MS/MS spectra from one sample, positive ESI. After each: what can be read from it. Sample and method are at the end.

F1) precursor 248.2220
56.965 ; intensité 19
57.070 ; intensité 74 C4H9+ (C9H21NO3 lost)
70.065 ; intensité 21
84.960 ; intensité 50
85.066 ; intensité 14
88.076 ; intensité 95 C4H10NO+ (C9H20O2 lost)
106.086 ; intensité 1000 C4H12NO2+ (C9H18O lost)
124.087 ; intensité 65
162.043 ; intensité 22
192.911 ; intensité 26
221.094 ; intensité 16
230.118 ; intensité 24
231.077 ; intensité 26
248.221 ; intensité 120 precursor
Result: C13H30NO3+; most likely C13H29NO3 as [M+H]+. No structure assigned. Estimated probability 0.81. RT = 1.8 min

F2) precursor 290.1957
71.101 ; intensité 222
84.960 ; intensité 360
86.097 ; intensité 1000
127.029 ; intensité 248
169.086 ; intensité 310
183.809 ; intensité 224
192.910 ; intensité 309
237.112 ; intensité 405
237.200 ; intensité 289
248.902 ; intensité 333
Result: Best ion formula, uncertain: C14H28NO5+. This scan alone may not settle the call. RT = 1.8 min

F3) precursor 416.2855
70.066 ; intensité 41
86.097 ; intensité 67
87.044 ; intensité 47 C4H7O2+
89.060 ; intensité 1000 C4H9O2+
90.063 ; intensité 32
133.086 ; intensité 865 C6H13O3+
134.090 ; intensité 32
177.112 ; intensité 291 C8H17O4+
221.138 ; intensité 43 C10H21O5+ (C8H21NO4 lost)
283.176 ; intensité 55 C12H27O7+ (C6H15NO2 lost)
327.201 ; intensité 40
371.228 ; intensité 461 C16H35O9+ (C2H7N lost)
372.233 ; intensité 40
416.287 ; intensité 98 precursor
Result: C18H42NO9+; most likely C18H38O9 as [M+NH4]+. No structure assigned. Estimated probability 0.84. RT = 1.8 min.
Chance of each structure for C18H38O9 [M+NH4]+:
- 3,6,9,12,15,18,21,24-octaoxahexacosan-1-ol, CCOCCOCCOCCOCCOCCOCCOCCOCCO 0.41
- other 0.59

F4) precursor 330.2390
72.081 ; intensité 564 C4H10N+
86.097 ; intensité 1000 C5H12N+
116.071 ; intensité 15
118.086 ; intensité 40 C5H12NO2+
185.165 ; intensité 802 C10H21N2O+ (C6H11NO3 lost)
186.169 ; intensité 43
213.160 ; intensité 372 C11H21N2O2+ (C5H11NO2 lost)
214.165 ; intensité 28
217.155 ; intensité 70 C10H21N2O3+ (C6H11NO lost)
230.138 ; intensité 23
231.171 ; intensité 78 C11H23N2O3+ (C5H9NO lost)
277.106 ; intensité 10
Result: C16H32N3O4+; most likely C16H31N3O4 as [M+H]+. No structure assigned. Estimated probability 1.00. RT = 1.8 min.
Chance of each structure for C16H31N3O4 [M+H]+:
- Leu-Val-Val, CC(C)CC(N)C(=O)NC(C(=O)NC(C(=O)O)C(C)C)C(C)C 0.11
- Ile-Val-Val, CCC(C)C(N)C(=O)NC(C(=O)NC(C(=O)O)C(C)C)C(C)C 0.05
- Val-Ile-Val, CCC(C)C(NC(=O)C(N)C(C)C)C(=O)NC(C(=O)O)C(C)C 0.05
- Val-Leu-Val, CC(C)CC(NC(=O)C(N)C(C)C)C(=O)NC(C(=O)O)C(C)C 0.03
- other 0.76

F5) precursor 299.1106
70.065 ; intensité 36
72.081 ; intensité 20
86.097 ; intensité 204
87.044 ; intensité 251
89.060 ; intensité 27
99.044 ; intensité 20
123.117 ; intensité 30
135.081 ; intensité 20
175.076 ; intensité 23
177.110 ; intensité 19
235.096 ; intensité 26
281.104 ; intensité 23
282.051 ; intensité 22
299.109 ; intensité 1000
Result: Precursor loses CH2O2 + H2O to 235.096. Low-mass fragments fit 135.081 C9H11O+, 123.117 C9H15+, 89.060 C4H9O2+, 87.044 C4H7O2+, 86.097 C5H12N+, 72.081 C4H10N+, 70.065 C4H8N+. RT = 1.8 min

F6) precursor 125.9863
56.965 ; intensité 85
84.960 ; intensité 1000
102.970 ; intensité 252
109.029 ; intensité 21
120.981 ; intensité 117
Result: Probably not a sample metabolite as such: calcium adduct ion, CaC3H4NO2+. Estimated probability 0.65. RT = 1.8 min

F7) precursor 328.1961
59.050 ; intensité 736 C3H7O+
87.044 ; intensité 461 C4H7O2+
89.060 ; intensité 591 C4H9O2+
103.039 ; intensité 622 C4H7O3+
103.075 ; intensité 1000 C5H11O2+
117.055 ; intensité 925 C5H9O3+
131.070 ; intensité 171 C6H11O3+ (C7H19NO5 lost)
133.086 ; intensité 276 C6H13O3+ (C7H17NO5 lost)
147.102 ; intensité 270 C7H15O3+ (C6H15NO5 lost)
161.081 ; intensité 66 C7H13O4+ (C6H17NO4 lost)
175.097 ; intensité 184 C8H15O4+ (C5H15NO4 lost)
177.113 ; intensité 93 C8H17O4+ (C5H13NO4 lost)
263.149 ; intensité 60 C12H23O6+ (CH7NO2 lost)
311.169 ; intensité 244 C13H27O8+ (NH3 lost)
Result: Tentatively COC(=O)COCCOCCOCCOCCOCCO (C13H26O8, [M+NH4]+). Estimated probability 0.66. RT = 1.8 min.
Chance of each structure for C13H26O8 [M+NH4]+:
- COC(=O)COCCOCCOCCOCCOCCO 0.66
- other 0.34

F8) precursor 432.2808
73.065 ; intensité 12
87.044 ; intensité 49 C4H7O2+
89.060 ; intensité 1000 C4H9O2+ from *CCOCCO
90.063 ; intensité 18
107.070 ; intensité 18
131.070 ; intensité 21
133.086 ; intensité 599 C6H13O3+ from *CCOCCOCCO
134.089 ; intensité 18
177.112 ; intensité 149 C8H17O4+ from *CCOCCOCCOCCO
221.139 ; intensité 22
283.174 ; intensité 12
327.201 ; intensité 14
371.228 ; intensité 14
415.254 ; intensité 114 C18H39O10+ (NH3 lost)
Result: [M+NH4]+ of C18H38O10, probably Nonaethylene glycol, OCCOCCOCCOCCOCCOCCOCCOCCOCCO. Likely class: Organooxygen compounds. Estimated probability 0.88. RT = 1.9 min.
Chance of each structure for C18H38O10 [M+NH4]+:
- Nonaethylene glycol, OCCOCCOCCOCCOCCOCCOCCOCCOCCO 0.88
- other 0.12

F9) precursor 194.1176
58.066 ; intensité 177 C3H8N+ (C8H8O2 lost)
59.050 ; intensité 16
89.060 ; intensité 41
107.049 ; intensité 26 C7H7O+ (C4H9NO lost)
111.044 ; intensité 5
133.086 ; intensité 8
135.044 ; intensité 484 C8H7O2+ (C3H9N lost)
135.080 ; intensité 5
136.047 ; intensité 16
141.970 ; intensité 7
149.060 ; intensité 6
170.973 ; intensité 25
176.071 ; intensité 16
194.118 ; intensité 1000 precursor
Result: Tentatively (4-carboxyphenyl)methyl-trimethylazanium, C[N+](C)(C)Cc1ccc(C(=O)O)cc1 or a related isomer (C11H16NO2, [M]+). Estimated probability 0.52. RT = 1.9 min.
Chance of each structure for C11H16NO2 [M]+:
- (4-carboxyphenyl)methyl-trimethylazanium, C[N+](C)(C)Cc1ccc(C(=O)O)cc1 0.30
- (3-carboxyphenyl)methyl-trimethylazanium, C[N+](C)(C)Cc1cccc(C(=O)O)c1 0.06
- other 0.64

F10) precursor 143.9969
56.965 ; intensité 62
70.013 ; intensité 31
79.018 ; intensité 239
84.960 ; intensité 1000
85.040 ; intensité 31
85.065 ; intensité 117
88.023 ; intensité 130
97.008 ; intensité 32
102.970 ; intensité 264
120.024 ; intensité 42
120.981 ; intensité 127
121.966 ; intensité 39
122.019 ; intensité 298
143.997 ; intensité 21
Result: Reads as inorganic or metal-containing ion. This scan alone may not settle the call. Estimated probability 0.78. RT = 1.9 min

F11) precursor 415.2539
81.070 ; intensité 80 C6H9+
84.081 ; intensité 67
87.044 ; intensité 47 C4H7O2+
89.060 ; intensité 846 C4H9O2+
99.044 ; intensité 69 C5H7O2+
102.091 ; intensité 58
115.039 ; intensité 56 C5H7O3+
123.117 ; intensité 300 C9H15+
133.086 ; intensité 478 C6H13O3+
159.065 ; intensité 233 C7H11O4+
176.092 ; intensité 46
177.112 ; intensité 83 C8H17O4+
216.123 ; intensité 1000
242.140 ; intensité 42
Result: Ion formula C18H39O10+; adduct and structure open. Estimated probability 1.00. RT = 1.9 min

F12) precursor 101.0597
56.965 ; intensité 102
59.050 ; intensité 1000 C3H7O+ (C2H2O lost)
60.053 ; intensité 13
70.013 ; intensité 12
79.018 ; intensité 65
88.023 ; intensité 18
101.060 ; intensité 541 precursor
Result: C5H9O2+; most likely C5H8O2 as [M+H]+. No structure assigned. Estimated probability 0.80. RT = 1.9 min.
Chance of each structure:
- Acetylacetone, CC(=O)CC(C)=O as [M+H]+ 0.15
- 3-hydroxyisovaleric acid, CC(C)(O)CC(=O)O as [M+H-H2O]+ 0.04
- Isopropenyl acetate, C=C(C)OC(C)=O as [M+H]+ 0.04
- other 0.77

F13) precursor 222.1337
56.965 ; intensité 60
58.066 ; intensité 58
73.029 ; intensité 169 C3H5O2+ (C6H15NO3 lost)
81.070 ; intensité 34
87.044 ; intensité 106 C4H7O2+ (C5H13NO3 lost)
89.059 ; intensité 56 C4H9O2+ (C5H11NO3 lost)
101.060 ; intensité 1000 C5H9O2+ (C4H11NO3 lost)
119.049 ; intensité 58 C8H7O+ (CH13NO4 lost)
161.096 ; intensité 37
163.039 ; intensité 55
163.075 ; intensité 51
163.111 ; intensité 37
176.981 ; intensité 55
199.998 ; intensité 44
Result: C9H20NO5+; most likely C9H16O5 as [M+NH4]+. No structure assigned. Estimated probability 0.79. RT = 2.0 min

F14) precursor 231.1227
55.055 ; intensité 197 C4H7+ (C7H12O5 lost)
57.034 ; intensité 114 C3H5O+ (C8H14O4 lost)
69.070 ; intensité 155 C5H9+ (C6H10O5 lost)
72.081 ; intensité 189
83.086 ; intensité 1000 C6H11+ (C5H8O5 lost)
86.097 ; intensité 78
93.070 ; intensité 89 C7H9+ (C4H10O5 lost)
111.081 ; intensité 491 C7H11O+ (C4H8O4 lost)
139.076 ; intensité 89 C8H11O2+ (C3H8O3 lost)
157.086 ; intensité 290 C8H13O3+ (C3H6O2 lost)
175.097 ; intensité 784 C8H15O4+ (C3H4O lost)
186.055 ; intensité 82
213.112 ; intensité 387 C11H17O4+ (H2O lost)
231.123 ; intensité 555 precursor
Result: C11H19O5+; most likely C11H18O5 as [M+H]+. No structure assigned. Estimated probability 0.87. RT = 2.0 min.
Chance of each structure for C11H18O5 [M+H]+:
- 8-(oxiran-2-ylmethoxy)-8-oxooctanoic acid, O=C(O)CCCCCCC(=O)OCC1CO1 0.28
- other 0.72

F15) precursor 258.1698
57.070 ; intensité 19
58.066 ; intensité 55
67.055 ; intensité 49 C5H7+ (C8H17NO4 lost)
81.070 ; intensité 312 C6H9+ (C7H15NO4 lost)
84.081 ; intensité 48
95.086 ; intensité 71 C7H11+ (C6H13NO4 lost)
101.023 ; intensité 20
102.092 ; intensité 48
123.117 ; intensité 1000 C9H15+ (C4H9NO4 lost)
124.120 ; intensité 48
138.128 ; intensité 25
198.149 ; intensité 17
231.056 ; intensité 18
258.167 ; intensité 105
Result: C13H24NO4+; most likely C13H20O4 as [M+NH4]+. No structure assigned. Estimated probability 0.80. RT = 2.0 min

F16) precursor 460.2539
81.070 ; intensité 133 C6H9+
84.081 ; intensité 125 C5H10N+
89.060 ; intensité 210 C4H9O2+
99.044 ; intensité 388 C5H7O2+
102.091 ; intensité 103 C5H12NO+
115.039 ; intensité 94 C5H7O3+
123.117 ; intensité 416 C9H15+
133.086 ; intensité 143 C6H13O3+
145.049 ; intensité 91 C6H9O4+
159.065 ; intensité 133 C7H11O4+
189.076 ; intensité 165 C8H13O5+
216.123 ; intensité 637 C10H18NO4+
246.134 ; intensité 1000 C11H20NO5+
460.255 ; intensité 451 precursor
Result: C22H38NO9+; most likely C22H37NO9 as [M+H]+. No structure assigned. Estimated probability 0.84. RT = 2.0 min.
Chance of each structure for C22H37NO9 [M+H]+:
- COC(=O)CCC(=O)OC1CC(C)(C)N(CCOC(=O)CCC(=O)OCCO)C(C)(C)C1 (in silico) 0.20
- other 0.80

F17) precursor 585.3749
81.070 ; intensité 111 C6H9+
84.081 ; intensité 166 C5H10N+
102.091 ; intensité 1000 C5H12NO+
123.117 ; intensité 192 C9H15+
128.107 ; intensité 41 C7H14NO+
145.050 ; intensité 38
166.159 ; intensité 37
184.170 ; intensité 126 C11H22NO+
202.108 ; intensité 349 C9H16NO4+
284.185 ; intensité 163 C15H26NO4+
385.271 ; intensité 100 C20H37N2O5+
467.354 ; intensité 30
480.180 ; intensité 27
585.378 ; intensité 406 precursor
Result: Best ion formula, uncertain: C30H53N2O9+. Estimated probability 0.69. RT = 2.0 min.
Chance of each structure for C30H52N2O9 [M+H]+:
- CC1(C)CC(OC(=O)CCC(=O)OC2CC(C)(C)N(CCOC(=O)CCC(=O)O)C(C)(C)C2)CC(C)(C)N1CCO (in silico) 0.10
- other 0.90

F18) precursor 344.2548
69.070 ; intensité 22
70.066 ; intensité 28
72.081 ; intensité 370 C4H10N+
86.097 ; intensité 1000 C5H12N+
87.100 ; intensité 32
89.060 ; intensité 34
133.086 ; intensité 26
185.165 ; intensité 676 C10H21N2O+ (C7H13NO3 lost)
186.168 ; intensité 33
199.181 ; intensité 124 C11H23N2O+ (C6H11NO3 lost)
213.160 ; intensité 222 C11H21N2O2+ (C6H13NO2 lost)
227.176 ; intensité 42 C12H23N2O2+ (C5H11NO2 lost)
230.159 ; intensité 35
245.186 ; intensité 56 C12H25N2O3+ (C5H9NO lost)
Result: Tentatively Val-Leu-Ile, CCC(C)C(NC(=O)C(CC(C)C)NC(=O)C(N)C(C)C)C(=O)O or a related isomer (C17H33N3O4, [M+H]+). Estimated probability 0.52. RT = 2.0 min.
Chance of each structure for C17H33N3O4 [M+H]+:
- Val-Ile-Ile, CCC(C)C(NC(=O)C(NC(=O)C(N)C(C)C)C(C)CC)C(=O)O 0.06
- Val-Ile-Leu, CCC(C)C(NC(=O)C(N)C(C)C)C(=O)NC(CC(C)C)C(=O)O 0.04
- Val-Leu-Ile, CCC(C)C(NC(=O)C(CC(C)C)NC(=O)C(N)C(C)C)C(=O)O 0.03
- other 0.87

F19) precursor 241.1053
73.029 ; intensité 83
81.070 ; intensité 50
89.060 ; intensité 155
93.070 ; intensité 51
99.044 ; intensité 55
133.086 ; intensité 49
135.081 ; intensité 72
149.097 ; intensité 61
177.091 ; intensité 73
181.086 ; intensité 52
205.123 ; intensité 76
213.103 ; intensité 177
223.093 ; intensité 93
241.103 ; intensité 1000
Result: Low-mass fragments fit 135.081 C9H11O+, 133.086 C6H13O3+, 99.044 C5H7O2+, 89.060 C4H9O2+, 81.070 C6H9+, 73.029 C3H5O2+. RT = 2.0 min

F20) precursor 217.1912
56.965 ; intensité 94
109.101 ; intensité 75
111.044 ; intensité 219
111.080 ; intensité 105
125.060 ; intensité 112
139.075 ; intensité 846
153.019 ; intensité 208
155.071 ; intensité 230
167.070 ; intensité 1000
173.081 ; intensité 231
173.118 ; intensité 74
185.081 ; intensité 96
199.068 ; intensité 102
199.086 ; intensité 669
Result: Best ion formula, uncertain: C11H25N2O2+. This scan alone may not settle the call. Some main peaks are unassigned, so the spectrum may be mixed. RT = 2.0 min

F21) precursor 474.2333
81.070 ; intensité 127 C6H9+
84.081 ; intensité 111 C5H10N+
99.044 ; intensité 90 C5H7O2+
102.091 ; intensité 101 C5H12NO+
115.039 ; intensité 75 C5H7O3+
123.117 ; intensité 395 C9H15+
159.065 ; intensité 104 C7H11O4+
203.055 ; intensité 242 C8H11O6+
216.123 ; intensité 455 C10H18NO4+
220.082 ; intensité 46 C8H14NO6+
260.113 ; intensité 1000 C11H18NO6+
261.116 ; intensité 54
286.128 ; intensité 43 C13H20NO6+ (C9H16O4 lost)
474.233 ; intensité 396 precursor
Result: Best ion formula, uncertain: C22H36NO10+. Estimated probability 0.70. RT = 2.0 min

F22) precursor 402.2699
59.050 ; intensité 798 C3H7O+
72.081 ; intensité 77
86.097 ; intensité 198
87.044 ; intensité 90 C4H7O2+
89.060 ; intensité 857 C4H9O2+
103.075 ; intensité 1000 C5H11O2+
133.086 ; intensité 596 C6H13O3+
147.102 ; intensité 332 C7H15O3+
177.113 ; intensité 112 C8H17O4+
199.064 ; intensité 76
217.075 ; intensité 920
235.085 ; intensité 494
359.139 ; intensité 232
385.244 ; intensité 217 C17H37O9+ (NH3 lost)
Result: Tentatively COCCOCCOCCOCCOCCOCCOCCOCCO (C17H36O9, [M+NH4]+). Estimated probability 0.67. RT = 2.0 min.
Chance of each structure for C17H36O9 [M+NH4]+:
- COCCOCCOCCOCCOCCOCCOCCOCCO 0.67
- other 0.33

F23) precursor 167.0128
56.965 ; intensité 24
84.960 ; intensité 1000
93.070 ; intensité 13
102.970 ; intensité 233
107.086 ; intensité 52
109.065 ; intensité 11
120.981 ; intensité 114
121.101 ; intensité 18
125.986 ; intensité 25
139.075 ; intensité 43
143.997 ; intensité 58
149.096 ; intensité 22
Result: Reads as inorganic or metal-containing ion. Estimated probability 0.80. RT = 2.0 min

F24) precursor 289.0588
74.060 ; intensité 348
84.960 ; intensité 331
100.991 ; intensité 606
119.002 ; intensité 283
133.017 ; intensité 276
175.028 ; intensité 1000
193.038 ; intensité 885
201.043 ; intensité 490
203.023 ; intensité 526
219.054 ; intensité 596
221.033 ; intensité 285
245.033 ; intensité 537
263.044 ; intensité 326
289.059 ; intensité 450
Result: Probably not a sample metabolite as such: calcium adduct ion, CaC10H17O7+. Estimated probability 0.75. RT = 2.1 min

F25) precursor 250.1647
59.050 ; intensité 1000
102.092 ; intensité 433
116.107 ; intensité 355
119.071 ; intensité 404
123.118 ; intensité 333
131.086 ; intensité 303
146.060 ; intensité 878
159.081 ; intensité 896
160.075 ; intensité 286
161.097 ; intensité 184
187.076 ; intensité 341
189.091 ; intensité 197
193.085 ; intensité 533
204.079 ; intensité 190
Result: Ion formula C11H24NO5+; adduct and structure open. This scan alone may not settle the call. RT = 2.1 min

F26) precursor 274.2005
56.050 ; intensité 75 C3H6N+
58.066 ; intensité 149 C3H8N+
72.081 ; intensité 337 C4H10N+
74.060 ; intensité 513 C3H8NO+
81.070 ; intensité 308 C6H9+ (C8H19NO4 lost)
84.960 ; intensité 45
95.086 ; intensité 43 C7H11+ (C7H17NO4 lost)
100.076 ; intensité 634 C5H10NO+ (C9H18O3 lost)
116.071 ; intensité 88 C5H10NO2+ (C9H18O2 lost)
123.117 ; intensité 1000 C9H15+ (C5H13NO4 lost)
124.120 ; intensité 32
156.138 ; intensité 235 C9H18NO+ (C5H10O3 lost)
232.928 ; intensité 152
250.939 ; intensité 104
Result: C14H28NO4+; most likely C14H27NO4 as [M+H]+. No structure assigned. Estimated probability 0.73. RT = 2.1 min

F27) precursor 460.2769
59.050 ; intensité 309 C3H7O+
87.044 ; intensité 505 C4H7O2+
89.060 ; intensité 753 C4H9O2+
102.091 ; intensité 135
103.075 ; intensité 107 C5H11O2+
117.055 ; intensité 1000 C5H9O3+
123.117 ; intensité 95 C9H15+
131.070 ; intensité 156 C6H11O3+
133.086 ; intensité 453 C6H13O3+
161.081 ; intensité 109 C7H13O4+
175.096 ; intensité 85 C8H15O4+
177.112 ; intensité 107 C8H17O4+
246.134 ; intensité 163 C11H20NO5+
260.150 ; intensité 136
Result: C19H42NO11+; most likely C19H38O11 as [M+NH4]+. No structure assigned. Estimated probability 0.78. RT = 2.1 min.
Chance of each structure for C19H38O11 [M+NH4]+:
- O=C(O)CCOCCOCCOCCOCCOCCOCCOCCOCCO 0.48
- COC(=O)COCCOCCOCCOCCOCCOCCOCCOCCO 0.13
- other 0.39

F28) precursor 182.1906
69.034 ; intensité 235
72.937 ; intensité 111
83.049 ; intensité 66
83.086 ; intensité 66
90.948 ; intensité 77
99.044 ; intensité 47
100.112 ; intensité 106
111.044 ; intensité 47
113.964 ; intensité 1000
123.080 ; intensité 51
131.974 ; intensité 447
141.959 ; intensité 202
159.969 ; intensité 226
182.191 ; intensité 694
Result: Best ion formula, uncertain: C12H24N+. Some main peaks are unassigned, so the spectrum may be mixed. RT = 2.2 min

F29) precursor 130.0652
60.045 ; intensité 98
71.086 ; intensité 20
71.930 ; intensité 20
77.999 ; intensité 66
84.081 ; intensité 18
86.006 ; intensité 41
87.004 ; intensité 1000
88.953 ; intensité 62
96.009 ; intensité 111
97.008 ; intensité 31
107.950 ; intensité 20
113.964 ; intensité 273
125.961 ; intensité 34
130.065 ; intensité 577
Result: Best ion formula, uncertain: C9H8N+. This scan alone may not settle the call. Some main peaks are unassigned, so the spectrum may be mixed. RT = 2.2 min

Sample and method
Source given for the study: environmental samples
Mass spectrometer: Q Exactive
Preparation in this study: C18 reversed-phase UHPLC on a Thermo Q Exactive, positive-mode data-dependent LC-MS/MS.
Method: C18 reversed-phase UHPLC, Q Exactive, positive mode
Project: EMP 500 Metabolomics
Tags: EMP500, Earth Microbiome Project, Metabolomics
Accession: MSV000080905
